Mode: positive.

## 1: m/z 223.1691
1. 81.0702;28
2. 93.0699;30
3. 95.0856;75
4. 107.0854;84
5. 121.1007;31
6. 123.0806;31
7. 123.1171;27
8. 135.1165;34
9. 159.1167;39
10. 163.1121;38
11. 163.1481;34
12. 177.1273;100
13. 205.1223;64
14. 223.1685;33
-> Neutral losses: C2H6O to 177.1273, C2H4O2 to 163.1481. Small ions: 163.1481 C12H19+, 163.1121 C11H15O+, 135.1165 C10H15+, 123.1171 C9H15+, 123.0806 C8H11O+, 121.1007 C9H13+, 107.0854 C8H11+, 95.0856 C7H11+, 93.0699 C7H9+, 81.0702 C6H9+. Retention time: 143 s.

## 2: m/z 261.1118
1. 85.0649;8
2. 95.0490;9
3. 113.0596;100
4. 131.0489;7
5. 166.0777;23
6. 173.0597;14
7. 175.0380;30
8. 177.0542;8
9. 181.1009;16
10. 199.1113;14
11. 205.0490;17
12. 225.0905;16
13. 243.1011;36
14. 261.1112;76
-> C15H17O4+; most likely C15H16O4 as [M+H]+. No structure assigned. Confidence 0.84. Retention time: 210 s.
Fragment ions: 261.1112: precursor; 243.1011: C15H15O3+ loss of H2O; 225.0905: C15H13O2+ loss of 2 H2O; 205.0490: C11H9O4+ loss of C4H8; 199.1113: C14H15O+ loss of CH2O3; 181.1009: C14H13+ loss of CH4O4; 177.0542: C10H9O3+ loss of C5H8O; 175.0380: C10H7O3+ loss of C5H10O; 173.0597: C11H9O2+ loss of C4H8O2; 166.0777: C13H10+•; 131.0489: C9H7O+; 113.0596: C6H9O2+; 95.0490: C6H7O+; 85.0649: C5H9O+

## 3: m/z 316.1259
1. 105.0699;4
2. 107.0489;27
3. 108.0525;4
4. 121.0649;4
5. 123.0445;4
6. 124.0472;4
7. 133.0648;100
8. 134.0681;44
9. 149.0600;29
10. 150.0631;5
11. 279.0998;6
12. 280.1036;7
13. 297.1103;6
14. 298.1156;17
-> Best ion formula, uncertain: C18H19O5+. What was isolated is the M+1 isotope of that ion. Confidence 0.57. Retention time: 216 s.

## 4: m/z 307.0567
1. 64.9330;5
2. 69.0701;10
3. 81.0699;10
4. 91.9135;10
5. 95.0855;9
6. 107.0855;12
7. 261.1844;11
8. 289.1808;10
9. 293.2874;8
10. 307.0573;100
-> Best ion formula, uncertain: C16H12NaO5+. Retention time: 225 s.

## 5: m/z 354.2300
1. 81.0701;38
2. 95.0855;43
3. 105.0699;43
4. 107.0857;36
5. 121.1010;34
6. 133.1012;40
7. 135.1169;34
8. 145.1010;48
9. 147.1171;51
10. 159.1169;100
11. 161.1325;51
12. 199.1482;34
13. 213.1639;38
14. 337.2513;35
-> Small ions: 161.1325 C12H17+, 159.1169 C12H15+, 147.1171 C11H15+, 145.1010 C11H13+, 135.1169 C10H15+, 133.1012 C10H13+, 121.1010 C9H13+, 107.0857 C8H11+, 105.0699 C8H9+, 95.0855 C7H11+, 81.0701 C6H9+. Retention time: 281 s.

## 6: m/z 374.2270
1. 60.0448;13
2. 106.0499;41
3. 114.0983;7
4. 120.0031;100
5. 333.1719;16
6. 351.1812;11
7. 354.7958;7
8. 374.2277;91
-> Small ions: 106.0499 C3H8NO3+, 60.0448 C2H6NO+. Retention time: 390 s.

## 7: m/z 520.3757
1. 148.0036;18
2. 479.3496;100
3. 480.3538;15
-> Tentative formulas, best first: C27H55NO6P+ (score 0.51, explains 55%). Top candidate: [M+H]+ of C27H54NO6P. Retention time: 436 s.

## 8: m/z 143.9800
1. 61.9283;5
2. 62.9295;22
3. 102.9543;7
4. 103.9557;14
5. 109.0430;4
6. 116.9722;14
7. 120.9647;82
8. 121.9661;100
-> Reads as inorganic or metal-containing ion. Confidence 0.80. Retention time: 585 s.

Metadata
Species: Mus musculus
MS platform: Q Exactive
Study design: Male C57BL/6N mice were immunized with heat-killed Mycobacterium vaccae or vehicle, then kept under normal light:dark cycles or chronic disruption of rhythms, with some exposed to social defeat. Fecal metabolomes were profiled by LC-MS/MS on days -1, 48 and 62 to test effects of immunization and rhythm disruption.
This injection: social defeat: SHC; material: feces; latitude and longitude as deposited: 40.10 N, 107.25 W; treatment: vehicle (borate-buffered saline); method: C18 reverse phase, positive mode, Q Exactive; time: day 48; setting: chronic disruption of rhythms; strain: C57BL/6N
Project: ONR Primary - Stool
Keywords: GNPS, stool, sleep, metabolomics
